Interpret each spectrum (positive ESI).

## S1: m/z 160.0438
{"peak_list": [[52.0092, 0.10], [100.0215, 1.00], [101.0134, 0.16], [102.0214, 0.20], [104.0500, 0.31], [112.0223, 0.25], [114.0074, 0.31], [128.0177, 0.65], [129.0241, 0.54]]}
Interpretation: Precursor loses CH4O to 128.0177, C2H4O2 to 100.0215. Candidate ion formulas, none certain: C6H10NO2S+, score 0.44. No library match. tR 2.6 min.

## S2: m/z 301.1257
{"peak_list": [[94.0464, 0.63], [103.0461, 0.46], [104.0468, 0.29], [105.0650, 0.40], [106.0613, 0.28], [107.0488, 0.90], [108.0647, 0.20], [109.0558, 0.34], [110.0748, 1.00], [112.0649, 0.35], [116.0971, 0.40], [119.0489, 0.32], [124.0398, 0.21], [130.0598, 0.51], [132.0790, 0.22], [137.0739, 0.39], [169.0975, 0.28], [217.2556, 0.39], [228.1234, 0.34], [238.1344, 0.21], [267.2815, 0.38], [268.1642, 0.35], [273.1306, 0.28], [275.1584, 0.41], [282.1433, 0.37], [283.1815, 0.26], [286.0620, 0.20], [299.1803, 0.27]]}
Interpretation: Precursor loses CO to 273.1306. Small ions: 108.0647 C3H10NO3+. No formula scored well. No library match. tR 2.8 min.

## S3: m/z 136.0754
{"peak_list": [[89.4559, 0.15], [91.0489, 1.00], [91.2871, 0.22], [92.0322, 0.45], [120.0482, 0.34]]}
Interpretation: Ion formula probably C8H10NO+. Some main peaks are unassigned, so the spectrum may be mixed. tR 1.3 min.

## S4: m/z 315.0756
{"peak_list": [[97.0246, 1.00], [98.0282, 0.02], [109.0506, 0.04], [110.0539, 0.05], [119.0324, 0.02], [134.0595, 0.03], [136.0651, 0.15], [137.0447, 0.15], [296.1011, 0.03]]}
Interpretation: The ion is C11H15N4O5S+. Some main peaks are unassigned, so the spectrum may be mixed. tR 2.7 min.

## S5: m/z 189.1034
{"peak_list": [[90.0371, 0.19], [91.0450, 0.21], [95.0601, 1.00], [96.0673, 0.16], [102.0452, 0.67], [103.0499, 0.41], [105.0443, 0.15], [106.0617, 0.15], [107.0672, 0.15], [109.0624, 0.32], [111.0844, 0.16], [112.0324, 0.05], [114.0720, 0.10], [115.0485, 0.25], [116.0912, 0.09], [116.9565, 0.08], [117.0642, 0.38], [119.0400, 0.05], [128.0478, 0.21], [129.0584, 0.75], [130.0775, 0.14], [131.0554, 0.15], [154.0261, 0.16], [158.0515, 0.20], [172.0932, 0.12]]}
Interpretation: Candidate ion formulas, none certain: C11H13N2O+, score 0.62. Top candidate: [M+H]+ of C11H12N2O. Under C11H13N2O+: assigned ions: 128.0478 C9H6N+, 109.0624 C7H9O+, 105.0443 C6H5N2+, 95.0601 C5H7N2+. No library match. tR 3.8 min.

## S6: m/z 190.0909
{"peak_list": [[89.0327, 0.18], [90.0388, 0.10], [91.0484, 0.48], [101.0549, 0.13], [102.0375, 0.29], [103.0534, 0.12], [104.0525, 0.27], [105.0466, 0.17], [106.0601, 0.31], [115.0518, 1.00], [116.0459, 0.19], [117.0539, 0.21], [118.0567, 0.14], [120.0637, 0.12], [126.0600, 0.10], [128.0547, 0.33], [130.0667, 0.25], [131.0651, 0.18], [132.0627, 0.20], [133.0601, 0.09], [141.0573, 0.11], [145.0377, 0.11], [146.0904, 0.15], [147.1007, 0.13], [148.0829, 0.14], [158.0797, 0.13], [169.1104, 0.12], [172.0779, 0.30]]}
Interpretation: Precursor loses H2O to 172.0779. Small ions: 120.0637 C4H10NO3+. No formula scored well. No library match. tR 4.3 min.

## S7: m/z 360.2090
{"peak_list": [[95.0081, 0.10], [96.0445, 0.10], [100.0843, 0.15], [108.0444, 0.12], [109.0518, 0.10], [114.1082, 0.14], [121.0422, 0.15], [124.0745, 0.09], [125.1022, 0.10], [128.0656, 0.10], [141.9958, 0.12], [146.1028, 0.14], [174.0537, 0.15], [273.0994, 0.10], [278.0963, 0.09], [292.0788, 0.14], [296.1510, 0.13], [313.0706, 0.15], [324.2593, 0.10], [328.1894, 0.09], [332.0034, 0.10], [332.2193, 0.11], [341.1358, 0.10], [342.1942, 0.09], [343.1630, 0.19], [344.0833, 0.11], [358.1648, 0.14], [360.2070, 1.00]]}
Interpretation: Precursor loses H2O to 342.1942. No formula scored well. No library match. tR 3.0 min.

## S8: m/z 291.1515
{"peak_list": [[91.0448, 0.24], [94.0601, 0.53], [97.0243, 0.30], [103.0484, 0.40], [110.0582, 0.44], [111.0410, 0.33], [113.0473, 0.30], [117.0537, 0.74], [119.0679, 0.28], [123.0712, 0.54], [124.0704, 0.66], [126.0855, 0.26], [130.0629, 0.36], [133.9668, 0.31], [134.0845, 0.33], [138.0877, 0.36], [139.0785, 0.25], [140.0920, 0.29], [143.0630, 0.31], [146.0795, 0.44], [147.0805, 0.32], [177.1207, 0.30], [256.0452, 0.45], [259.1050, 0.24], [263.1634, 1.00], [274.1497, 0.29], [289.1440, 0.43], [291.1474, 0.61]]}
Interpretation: Small ions: 146.0795 C6H12NO3+, 119.0679 C5H11O3+, 117.0537 C5H9O3+, 103.0484 C3H7N2O2+. No formula scored well. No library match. tR 3.7 min.

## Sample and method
Species: Bacteria (unidentified marine isolate)
MS platform: micrOTOF-Q II
Study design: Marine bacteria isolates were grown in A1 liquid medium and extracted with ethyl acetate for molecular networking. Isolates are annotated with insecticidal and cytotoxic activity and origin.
Insecticidal activity class: C
Material: bacterial culture extract
Medium: A1 liquid medium
Extract: ethyl acetate
Method: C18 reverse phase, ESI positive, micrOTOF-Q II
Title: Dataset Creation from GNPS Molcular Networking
Keywords: Marine, Bacteria
MassIVE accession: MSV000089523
